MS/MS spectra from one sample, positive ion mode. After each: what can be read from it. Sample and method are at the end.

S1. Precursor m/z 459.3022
- big peaks: 235.0522 [C12H12O3P+], 291.1147 [C16H20O3P+], 347.1773 [C20H28O3P+]
- mid-size peaks: 57.0704 [C4H9+]
- small peaks: 62.0013, 80.9478, 88.0503, 348.1804, 403.2386 [C24H36O3P+ (C4H8 lost)], 428.3314, 428.4615
Identity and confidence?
Likely formula C28H43O3P ([M+H]+, ion C28H44O3P+). RT 8.6 min.
Structure candidates for C28H43O3P [M+H]+, most likely first: bis(2,4-ditert-butylphenyl) hydrogen phosphite, CC(C)(C)c1ccc(OP(O)Oc2ccc(C(C)(C)C)cc2C(C)(C)C)c(C(C)(C)C)c1 0.49; bis(3,5-ditert-butylphenyl) hydrogen phosphite, CC(C)(C)c1cc(OP(O)Oc2cc(C(C)(C)C)cc(C(C)(C)C)c2)cc(C(C)(C)C)c1 0.03; bis(3,4-ditert-butylphenyl) hydrogen phosphite, CC(C)(C)c1ccc(OP(O)Oc2ccc(C(C)(C)C)c(C(C)(C)C)c2)cc1C(C)(C)C 0.03; other 0.45

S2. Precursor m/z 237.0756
- big peaks: 149.0234 [C8H5O3+ (C4H8O2 lost)], 193.0499 [C10H9O4+ (C2H4O lost)]
- mid-size peaks: 237.0748 [precursor]
- small peaks: 224.1755
What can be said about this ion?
Ion formula C12H13O5+; adduct and structure open. RT 8.8 min.
Structure candidates, most likely first: Bis(2-Hydroxyethyl) terephthalate, O=C(OCCO)c1ccc(C(=O)OCCO)cc1 as [M+H-H2O]+ 0.28; O=C1OCCOCCOC(=O)c2ccccc21 as [M+H]+ 0.08; 5-methoxy-8-(methoxymethoxy)chromen-2-one, COCOc1ccc(OC)c2ccc(=O)oc12 as [M+H]+ 0.07; other 0.57

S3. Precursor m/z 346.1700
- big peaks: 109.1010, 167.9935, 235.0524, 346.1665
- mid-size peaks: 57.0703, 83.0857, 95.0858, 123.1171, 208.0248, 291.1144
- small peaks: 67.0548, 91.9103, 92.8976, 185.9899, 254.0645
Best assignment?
By mass alone: 123.1171 C9H15+, 109.1010 C8H13+, 95.0858 C7H11+, 83.0857 C6H11+, 67.0548 C5H7+, 57.0703 C4H9+. RT 9.0 min.

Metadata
MS platform: Q Exactive
Preparation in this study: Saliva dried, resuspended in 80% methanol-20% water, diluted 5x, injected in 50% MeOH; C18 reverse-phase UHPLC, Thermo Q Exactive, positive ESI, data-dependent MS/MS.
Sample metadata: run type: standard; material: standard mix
Study: SEED - Saliva Dataset
Accession: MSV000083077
